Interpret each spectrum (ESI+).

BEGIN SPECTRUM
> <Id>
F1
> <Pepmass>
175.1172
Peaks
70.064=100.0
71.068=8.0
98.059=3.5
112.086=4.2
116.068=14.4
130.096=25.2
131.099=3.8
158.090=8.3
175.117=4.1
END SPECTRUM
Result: [M+H]+ of C6H14N4O2, probably Arginine, NC(N)=NCCCC(N)C(=O)O. Class: Carboxylic acids and derivatives. Estimated probability 0.85. tR 0.2 min.
Assigned peaks: m/z 175.117 precursor | m/z 158.090 C6H12N3O2+ | m/z 130.096 C5H12N3O+ | m/z 116.068 C5H10NO2+ (piece *CCCC(N)C(=O)O) | m/z 112.086 C5H10N3+ | m/z 70.064 C4H8N+
Ranked candidates for C6H14N4O2 [M+H]+: 85% Arginine, NC(N)=NCCCC(N)C(=O)O | 15% something else

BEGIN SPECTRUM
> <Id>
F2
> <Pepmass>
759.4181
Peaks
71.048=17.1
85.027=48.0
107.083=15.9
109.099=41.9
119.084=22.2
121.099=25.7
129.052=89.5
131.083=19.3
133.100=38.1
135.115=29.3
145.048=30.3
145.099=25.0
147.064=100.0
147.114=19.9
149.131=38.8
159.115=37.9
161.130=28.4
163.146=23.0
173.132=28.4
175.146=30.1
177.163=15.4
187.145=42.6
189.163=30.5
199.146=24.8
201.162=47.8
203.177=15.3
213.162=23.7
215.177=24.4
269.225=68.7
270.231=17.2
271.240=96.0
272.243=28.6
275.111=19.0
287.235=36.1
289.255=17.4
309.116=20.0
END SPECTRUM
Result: C38H63O15+; most likely C38H62O15 as [M+H]+. No structure assigned. Class: Prenol lipids. Estimated probability 0.81. tR 4.8 min.
Assigned peaks: m/z 309.116 C12H21O9+ | m/z 287.235 C20H31O+ | m/z 275.111 C12H19O7+ | m/z 271.240 C20H31+ | m/z 269.225 C20H29+ | m/z 215.177 C16H23+ | m/z 213.162 C16H21+ | m/z 203.177 C15H23+ | m/z 201.162 C15H21+ | m/z 199.146 C15H19+ | m/z 189.163 C14H21+ | m/z 187.145 C14H19+ | m/z 177.163 C13H21+ | m/z 175.146 C13H19+ | m/z 173.132 C13H17+ | m/z 163.146 C12H19+ | m/z 161.130 C12H17+ | m/z 159.115 C12H15+ | m/z 149.131 C11H17+ | m/z 147.114 C11H15+ | m/z 147.064 C6H11O4+ | m/z 145.099 C11H13+ | m/z 145.048 C6H9O4+ | m/z 135.115 C10H15+ | m/z 133.100 C10H13+ | m/z 131.083 C10H11+ | m/z 129.052 C6H9O3+ | m/z 121.099 C9H13+ | m/z 119.084 C9H11+ | m/z 109.099 C8H13+ | m/z 107.083 C8H11+ | m/z 85.027 C4H5O2+ | m/z 71.048 C4H7O+

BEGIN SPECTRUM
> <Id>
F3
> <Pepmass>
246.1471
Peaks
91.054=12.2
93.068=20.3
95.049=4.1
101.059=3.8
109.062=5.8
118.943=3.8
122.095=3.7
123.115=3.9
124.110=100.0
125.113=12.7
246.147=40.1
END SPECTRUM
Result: Tentatively 3beta-Benzoyloxytropane, CN1C2CCC1CC(OC(=O)c1ccccc1)C2 (C15H19NO2, [M+H]+). Class: Benzene and substituted derivatives. Estimated probability 0.64. tR 3.8 min.
Assigned peaks: m/z 246.147 precursor | m/z 124.110 C8H14N+ | m/z 109.062 C7H9O+ | m/z 95.049 C6H7O+ | m/z 93.068 C7H9+ | m/z 91.054 C7H7+
Ranked candidates for C15H19NO2 [M+H]+: 64% 3beta-Benzoyloxytropane, CN1C2CCC1CC(OC(=O)c1ccccc1)C2 | 36% something else

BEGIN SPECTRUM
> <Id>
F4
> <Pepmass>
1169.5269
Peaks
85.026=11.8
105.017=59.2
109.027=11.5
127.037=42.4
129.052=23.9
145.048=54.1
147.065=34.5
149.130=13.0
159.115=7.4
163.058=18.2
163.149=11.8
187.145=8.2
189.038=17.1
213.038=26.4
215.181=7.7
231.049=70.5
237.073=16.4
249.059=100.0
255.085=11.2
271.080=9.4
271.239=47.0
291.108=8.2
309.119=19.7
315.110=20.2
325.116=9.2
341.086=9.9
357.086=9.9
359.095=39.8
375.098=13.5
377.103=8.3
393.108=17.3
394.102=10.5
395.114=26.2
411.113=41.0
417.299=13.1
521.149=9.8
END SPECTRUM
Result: Best ion formula, uncertain: C53H85O28+. Class: Prenol lipids. Estimated probability 0.71. tR 4.9 min.
Assigned peaks: m/z 417.299 C26H41O4+ | m/z 395.114 C15H23O12+ | m/z 393.108 C26H17O4+ | m/z 377.103 C15H21O11+ | m/z 375.098 C26H15O3+ | m/z 359.095 C15H19O10+ | m/z 341.086 C15H17O9+ | m/z 325.116 C23H17O2+ | m/z 315.110 C25H15+ | m/z 271.239 C20H31+ | m/z 271.080 C12H15O7+ | m/z 255.085 C12H15O6+ | m/z 249.059 C9H13O8+ | m/z 237.073 C12H13O5+ | m/z 231.049 C9H11O7+ | m/z 213.038 C9H9O6+ | m/z 189.038 C7H9O6+ | m/z 187.145 C14H19+ | m/z 163.058 C6H11O5+ | m/z 159.115 C12H15+ | m/z 149.130 C11H17+ | m/z 147.065 C6H11O4+ | m/z 145.048 C6H9O4+ | m/z 129.052 C6H9O3+ | m/z 127.037 C6H7O3+ | m/z 109.027 C6H5O2+ | m/z 105.017 C3H5O4+ | m/z 85.026 C4H5O2+

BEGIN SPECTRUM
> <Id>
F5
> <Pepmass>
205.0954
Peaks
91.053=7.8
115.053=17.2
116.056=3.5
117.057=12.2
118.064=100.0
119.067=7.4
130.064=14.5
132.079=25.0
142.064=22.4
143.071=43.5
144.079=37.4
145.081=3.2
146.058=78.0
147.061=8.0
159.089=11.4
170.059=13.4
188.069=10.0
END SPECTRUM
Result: [M+H]+ of C11H12N2O2, probably Tryptophan, NC(Cc1c[nH]c2ccccc12)C(=O)O. Class: Indoles and derivatives. Estimated probability 0.72. tR 0.9 min.
Assigned peaks: m/z 188.069 C11H10NO2+ | m/z 170.059 C11H8NO+ | m/z 159.089 C10H11N2+ tryptophan immonium | m/z 146.058 C9H8NO+ | m/z 144.079 C10H10N+ | m/z 142.064 C10H8N+ | m/z 132.079 C9H10N+ (piece *Cc1c[nH]c2ccccc12) | m/z 130.064 C9H8N+ indolylmethyl (quinolinium) | m/z 118.064 C8H8N+ (piece *c1c[nH]c2ccccc12) | m/z 115.053 C9H7+ | m/z 91.053 C7H7+
Ranked candidates for C11H12N2O2 [M+H]+: 72% Tryptophan, NC(Cc1c[nH]c2ccccc12)C(=O)O | 28% something else

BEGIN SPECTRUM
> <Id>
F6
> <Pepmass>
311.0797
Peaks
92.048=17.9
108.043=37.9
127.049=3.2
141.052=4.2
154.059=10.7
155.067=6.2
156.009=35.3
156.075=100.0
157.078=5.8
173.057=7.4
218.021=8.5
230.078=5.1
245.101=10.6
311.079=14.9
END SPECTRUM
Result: Tentatively Sulfadimethoxine, COc1cc(NS(=O)(=O)c2ccc(N)cc2)nc(OC)n1 (C12H14N4O4S, [M+H]+). Class: Benzene and substituted derivatives. This scan alone may not settle the call. Estimated probability 0.69. tR 4.3 min.
Assigned peaks: m/z 311.079 precursor | m/z 245.101 C12H13N4O2+ | m/z 218.021 C6H8N3O4S+ | m/z 156.075 C6H10N3O2+ | m/z 156.009 C6H6NO2S+ | m/z 154.059 C6H8N3O2+ | m/z 108.043 C6H6NO+ | m/z 92.048 C6H6N+
Ranked candidates for C12H14N4O4S [M+H]+: 69% Sulfadimethoxine, COc1cc(NS(=O)(=O)c2ccc(N)cc2)nc(OC)n1 | 8% sulphamoprine, COc1cc(OC)nc(NS(=O)(=O)c2ccc(N)cc2)n1 | 4% Sulfadoxine, COc1ncnc(NS(=O)(=O)c2ccc(N)cc2)c1OC | 19% something else

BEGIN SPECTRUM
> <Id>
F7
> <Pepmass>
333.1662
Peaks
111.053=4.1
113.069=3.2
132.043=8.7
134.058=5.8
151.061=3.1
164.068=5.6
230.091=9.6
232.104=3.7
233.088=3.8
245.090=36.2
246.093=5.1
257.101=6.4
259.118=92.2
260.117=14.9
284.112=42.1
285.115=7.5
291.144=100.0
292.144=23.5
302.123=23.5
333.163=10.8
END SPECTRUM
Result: C15H21N6O3+; most likely C15H20N6O3 as [M+H]+. No structure assigned. Estimated probability 0.70. tR 3.6 min.
Assigned peaks: m/z 333.163 precursor | m/z 302.123 C14H16N5O3+ | m/z 291.144 C14H19N4O3+ | m/z 284.112 C14H14N5O2+ | m/z 259.118 C13H15N4O2+ | m/z 257.101 C13H13N4O2+ | m/z 245.090 C13H13N2O3+ | m/z 230.091 C12H12N3O2+ | m/z 164.068 C9H10NO2+ | m/z 134.058 C8H8NO+ | m/z 132.043 C8H6NO+ | m/z 111.053 C5H7N2O+

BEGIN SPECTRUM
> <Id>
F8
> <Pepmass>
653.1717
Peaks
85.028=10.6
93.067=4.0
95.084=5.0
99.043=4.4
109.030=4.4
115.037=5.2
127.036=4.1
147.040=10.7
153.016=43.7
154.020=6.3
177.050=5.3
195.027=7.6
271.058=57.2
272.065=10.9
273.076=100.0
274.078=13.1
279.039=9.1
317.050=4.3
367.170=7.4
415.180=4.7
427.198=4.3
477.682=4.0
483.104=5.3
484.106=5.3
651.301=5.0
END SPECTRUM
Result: Best ion formula, uncertain: C29H33O17+. Class: Flavonoids. Estimated probability 0.79. tR 4.3 min.
Assigned peaks: m/z 483.104 C21H23O13+ | m/z 367.170 C19H27O7+ | m/z 317.050 C12H13O10+ | m/z 271.058 C15H11O5+ | m/z 195.027 C9H7O5+ | m/z 153.016 C7H5O4+ | m/z 127.036 C6H7O3+ | m/z 115.037 C5H7O3+ | m/z 99.043 C5H7O2+ | m/z 95.084 C7H11+ | m/z 85.028 C4H5O2+

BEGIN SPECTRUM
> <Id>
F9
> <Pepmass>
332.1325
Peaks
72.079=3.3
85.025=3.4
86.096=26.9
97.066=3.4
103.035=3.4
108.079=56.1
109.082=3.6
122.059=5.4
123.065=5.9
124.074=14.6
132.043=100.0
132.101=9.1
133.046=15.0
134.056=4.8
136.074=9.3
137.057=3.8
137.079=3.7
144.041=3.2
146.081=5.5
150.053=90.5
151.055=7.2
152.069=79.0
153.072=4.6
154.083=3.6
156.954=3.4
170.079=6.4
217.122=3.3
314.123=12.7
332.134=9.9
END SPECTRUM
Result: [M+H]+ of C14H21NO8; a weak lead is Pyridoxine + O-Hex, Cc1ncc(COC2OC(CO)C(O)C(O)C2O)c(CO)c1O or something close to it. Class: Pyridines and derivatives. This scan alone may not settle the call. Estimated probability 0.61. tR 0.3 min.
Assigned peaks: m/z 332.134 precursor | m/z 314.123 C14H20NO7+ | m/z 170.079 C8H12NO3+ | m/z 152.069 C8H10NO2+ | m/z 150.053 C8H8NO2+ | m/z 146.081 C6H12NO3+ | m/z 136.074 C8H10NO+ | m/z 132.101 C6H14NO2+ | m/z 132.043 C8H6NO+ | m/z 124.074 C7H10NO+ | m/z 123.065 C4H11O4+ | m/z 122.059 C7H8NO+ | m/z 108.079 C7H10N+ | m/z 86.096 C5H12N+
Ranked candidates for C14H21NO8 [M+H]+: 20% Pyridoxine + O-Hex, Cc1ncc(COC2OC(CO)C(O)C(O)C2O)c(CO)c1O | 5% Cc1ncc(COCC2OC(O)C(O)C(O)C2O)c(CO)c1O | 3% Cc1ncc(COC2(CO)OC(CO)C(O)C2O)c(CO)c1O | 72% something else

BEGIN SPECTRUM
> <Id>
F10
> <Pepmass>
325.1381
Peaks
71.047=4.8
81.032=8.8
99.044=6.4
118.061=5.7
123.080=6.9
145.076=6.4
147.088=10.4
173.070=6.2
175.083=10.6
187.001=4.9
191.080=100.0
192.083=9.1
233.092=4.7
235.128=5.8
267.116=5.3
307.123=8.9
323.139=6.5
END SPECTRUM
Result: [M+H]+ of C15H20N2O6, probably Quinoxalinedione + 2Methyl +, Cc1cc2[nH]c(=O)c(=O)n(CC(O)C(O)C(O)CO)c2cc1C. This scan alone may not settle the call. Estimated probability 0.73. tR 3.3 min.
Assigned peaks: m/z 307.123 C15H19N2O5+ | m/z 233.092 C12H13N2O3+ (piece *C(O)Cn1c(=O)c(=O)[nH]c2cc(C)c(C)cc21) | m/z 191.080 C10H11N2O2+ (piece *n1c(=O)c(=O)[nH]c2cc(C)c(C)cc21) | m/z 175.083 C10H11N2O+ | m/z 173.070 C10H9N2O+ | m/z 123.080 C8H11O+ | m/z 99.044 C5H7O2+ | m/z 81.032 C5H5O+ | m/z 71.047 C4H7O+
Ranked candidates for C15H20N2O6 [M+H]+: 73% Quinoxalinedione + 2Methyl +, Cc1cc2[nH]c(=O)c(=O)n(CC(O)C(O)C(O)CO)c2cc1C | 4% Cc1cc2[nH]c(=O)c(=O)[nH]c2c(CC(O)C(O)C(O)CO)c1C | 23% something else

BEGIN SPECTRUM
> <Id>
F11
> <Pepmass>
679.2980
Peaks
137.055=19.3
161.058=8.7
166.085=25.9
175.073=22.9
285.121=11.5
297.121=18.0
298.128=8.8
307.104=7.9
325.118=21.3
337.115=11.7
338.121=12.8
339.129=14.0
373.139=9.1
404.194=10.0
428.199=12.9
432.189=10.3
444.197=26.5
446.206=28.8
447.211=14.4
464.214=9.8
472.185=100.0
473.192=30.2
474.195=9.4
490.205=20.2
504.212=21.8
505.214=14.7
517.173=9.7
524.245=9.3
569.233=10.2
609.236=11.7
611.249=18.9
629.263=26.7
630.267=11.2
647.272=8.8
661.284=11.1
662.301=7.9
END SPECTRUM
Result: C35H43N4O10+; most likely C35H42N4O10 as [M+H]+. No structure assigned. Estimated probability 0.74. tR 4.5 min.
Assigned peaks: m/z 661.284 C35H41N4O9+ | m/z 647.272 C34H39N4O9+ | m/z 609.236 C32H37N2O10+ | m/z 490.205 C25H32NO9+ | m/z 338.121 C16H20NO7+ | m/z 285.121 C16H17N2O3+ | m/z 175.073 C11H11O2+ | m/z 166.085 C9H12NO2+ | m/z 161.058 C10H9O2+ | m/z 137.055 C3H9N2O4+
Ranked candidates for C35H42N4O10 [M+H]+: 43% Hv-NCC-1, COC(=O)C1C(=O)c2c([nH]c(Cc3[nH]c(C=O)c(C)c3CCO)c2C)C1c1[nH]c(CC2NC(=O)C(C(O)CO)=C2C)c(C)c1CCC(=O)O | 5% COC(=O)C1C(=O)c2c([nH]c(Cc3[nH]c(C=O)c(C)c3CCO)c2C)C1=C1N=C(CC2NC(=O)C(C(O)CO)=C2C)C(C)C1CCC(=O)O (in silico) | 52% something else

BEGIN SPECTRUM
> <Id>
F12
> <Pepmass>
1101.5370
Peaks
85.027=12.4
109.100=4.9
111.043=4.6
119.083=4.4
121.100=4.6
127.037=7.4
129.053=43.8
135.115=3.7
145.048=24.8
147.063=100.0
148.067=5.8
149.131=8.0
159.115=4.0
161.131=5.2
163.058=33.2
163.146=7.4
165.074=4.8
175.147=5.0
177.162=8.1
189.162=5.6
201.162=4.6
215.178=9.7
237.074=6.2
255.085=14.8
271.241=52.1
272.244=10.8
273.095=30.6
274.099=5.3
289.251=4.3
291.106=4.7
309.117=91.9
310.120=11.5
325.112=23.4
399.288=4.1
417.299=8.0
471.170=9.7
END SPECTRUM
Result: [M+H]+ of C50H84O26; a weak lead is C=CC(C)(CCC=C(C)CCC=C(C)CCC=C(C)COC1OC(COC2OC(C)C(O)C(O)C2O)C(O)C(O)C1OC1OC(CO)C(O)C(O)C1O)OC1OC(CO)C(OC2OC(CO)C(O)C(O)C2O)C(O)C1O or something close to it. Class: Prenol lipids. Estimated probability 0.53. tR 4.8 min.
Assigned peaks: m/z 417.299 C26H41O4+ | m/z 399.288 C26H39O3+ | m/z 325.112 C12H21O10+ | m/z 309.117 C12H21O9+ | m/z 291.106 C12H19O8+ | m/z 289.251 C20H33O+ | m/z 273.095 C12H17O7+ | m/z 271.241 C20H31+ | m/z 255.085 C12H15O6+ | m/z 237.074 C12H13O5+ | m/z 215.178 C16H23+ | m/z 201.162 C15H21+ | m/z 189.162 C14H21+ | m/z 177.162 C13H21+ | m/z 175.147 C13H19+ | m/z 165.074 C6H13O5+ | m/z 163.146 C12H19+ | m/z 163.058 C6H11O5+ | m/z 161.131 C12H17+ | m/z 159.115 C12H15+ | m/z 149.131 C11H17+ | m/z 147.063 C6H11O4+ | m/z 145.048 C6H9O4+ | m/z 129.053 C6H9O3+ | m/z 127.037 C6H7O3+ | m/z 121.100 C9H13+ | m/z 119.083 C9H11+ | m/z 111.043 C6H7O2+ | m/z 109.100 C8H13+ | m/z 85.027 C4H5O2+
Ranked candidates for C50H84O26 [M+H]+: 20% C=CC(C)(CCC=C(C)CCC=C(C)CCC=C(C)COC1OC(COC2OC(C)C(O)C(O)C2O)C(O)C(O)C1OC1OC(CO)C(O)C(O)C1O)OC1OC(CO)C(O)C(O)C1OC1OC(CO)C(O)C(O)C1O | 17% Capsianoside III, C=CC(C)(CCC=C(C)CCC=C(C)CCC=C(C)COC1OC(CO)C(O)C(O)C1OC1OC(COC2OC(C)C(O)C(O)C2O)C(O)C(O)C1O)OC1OC(CO)C(O)C(O)C1OC1OC(CO)C(O)C(O)C1O | 5% C=CC(C)(CCC=C(C)CCC=C(C)CCC=C(C)COC1OC(COC2OC(C)C(O)C(O)C2O)C(O)C(O)C1OC1OC(CO)C(O)C(O)C1O)OC1OC(CO)C(OC2OC(CO)C(O)C(O)C2O)C(O)C1O | 4% C=CC(C)(CCC=C(C)CCC=C(C)C(O)CC=C(C)COC1OC(COC2OC(C)C(O)C(O)C2O)C(OC2OC(C)C(O)C(O)C2O)C(O)C1O)OC1OC(CO)C(O)C(O)C1OC1OC(CO)C(O)C(O)C1O | 54% something else

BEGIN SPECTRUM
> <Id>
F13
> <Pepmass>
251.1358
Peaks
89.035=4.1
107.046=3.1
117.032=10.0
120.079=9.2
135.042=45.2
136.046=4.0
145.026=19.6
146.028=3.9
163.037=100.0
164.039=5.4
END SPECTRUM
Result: [M+H]+ of C13H18N2O3, probably Caffeoyl putrescin, NCCCCNC(=O)C=Cc1ccc(O)c(O)c1. Class: Cinnamic acids and derivatives. Estimated probability 0.88. tR 0.5 min.
Assigned peaks: m/z 163.037 C9H7O3+ caffeoyl acylium | m/z 135.042 C8H7O2+ (piece *C=Cc1ccc(O)c(O)c1) | m/z 120.079 C8H10N+ | m/z 117.032 C8H5O+ | m/z 89.035 C2H5N2O2+
Ranked candidates for C13H18N2O3 [M+H]+: 88% Caffeoyl putrescin, NCCCCNC(=O)C=Cc1ccc(O)c(O)c1 | 12% something else

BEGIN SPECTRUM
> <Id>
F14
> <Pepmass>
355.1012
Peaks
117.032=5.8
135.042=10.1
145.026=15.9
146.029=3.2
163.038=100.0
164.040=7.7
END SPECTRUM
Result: [M+H]+ of C16H18O9, probably Chlorogenic Acid, O=C(C=Cc1ccc(O)c(O)c1)OC1CC(O)(C(=O)O)CC(O)C1O. Class: Cinnamic acids and derivatives. Estimated probability 0.87. tR 2.4 min.
Assigned peaks: m/z 163.038 C9H7O3+ caffeoyl acylium | m/z 145.026 C9H5O2+ | m/z 135.042 C8H7O2+ (piece *C=Cc1ccc(O)c(O)c1) | m/z 117.032 C8H5O+
Ranked candidates for C16H18O9 [M+H]+: 87% Chlorogenic Acid, O=C(C=Cc1ccc(O)c(O)c1)OC1CC(O)(C(=O)O)CC(O)C1O | 4% Cryptochlorogenic acid, O=C(C=Cc1ccc(O)c(O)c1)OC1C(O)CC(O)(C(=O)O)CC1O | 9% something else

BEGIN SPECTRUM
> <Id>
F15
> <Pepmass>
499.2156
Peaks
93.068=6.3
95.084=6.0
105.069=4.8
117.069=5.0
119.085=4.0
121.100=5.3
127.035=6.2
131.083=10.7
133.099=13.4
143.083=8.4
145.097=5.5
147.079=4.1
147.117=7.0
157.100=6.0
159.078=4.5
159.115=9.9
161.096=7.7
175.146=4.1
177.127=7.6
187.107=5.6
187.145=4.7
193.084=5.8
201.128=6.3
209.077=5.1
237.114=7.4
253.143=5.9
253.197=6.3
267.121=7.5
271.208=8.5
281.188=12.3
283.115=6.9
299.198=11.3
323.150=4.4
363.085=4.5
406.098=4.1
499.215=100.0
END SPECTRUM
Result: C22H36NaO11+; most likely C22H36O11 as [M+Na]+. No structure assigned. This scan alone may not settle the call. Estimated probability 0.87. tR 4.4 min.
Assigned peaks: m/z 499.215 precursor | m/z 253.143 C14H21O4+ | m/z 201.128 C14H17O+ | m/z 187.107 C11H16NaO+ | m/z 177.127 C12H17O+ | m/z 175.146 C13H19+ | m/z 159.115 C12H15+ | m/z 159.078 C11H11O+ | m/z 157.100 C12H13+ | m/z 147.079 C10H11O+ | m/z 133.099 C10H13+ | m/z 127.035 C4H8NaO3+ | m/z 121.100 C9H13+ | m/z 119.085 C9H11+ | m/z 117.069 C9H9+ | m/z 105.069 C8H9+
Ranked candidates for C22H36O11 [M+Na]+: 17% CC(O)(CC(=O)O)CC(=O)OCC1OC(OC2CC3C(O)CC2(C)C3(C)C)C(O)C(O)C1O | 83% something else

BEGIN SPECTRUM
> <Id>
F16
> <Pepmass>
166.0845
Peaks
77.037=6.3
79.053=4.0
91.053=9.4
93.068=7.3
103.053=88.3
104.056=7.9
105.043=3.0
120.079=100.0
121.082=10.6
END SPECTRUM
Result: C9H12NO2+; most likely C9H11NO2 as [M+H]+. No structure assigned. Estimated probability 0.88. tR 0.5 min.
Assigned peaks: m/z 120.079 C8H10N+ | m/z 103.053 C8H7+ | m/z 93.068 C7H9+ | m/z 91.053 C7H7+ | m/z 79.053 C6H7+ | m/z 77.037 C6H5+
Ranked candidates for C9H11NO2 [M+H]+: 30% Phenylalanine, NC(Cc1ccccc1)C(=O)O | 70% something else

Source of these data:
Source given for the study: food metagenome
Acquired on: maXis
Method: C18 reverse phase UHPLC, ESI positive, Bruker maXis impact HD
Material: not entered
Study: GFOP - Food - Beverage - Data set 1
MassIVE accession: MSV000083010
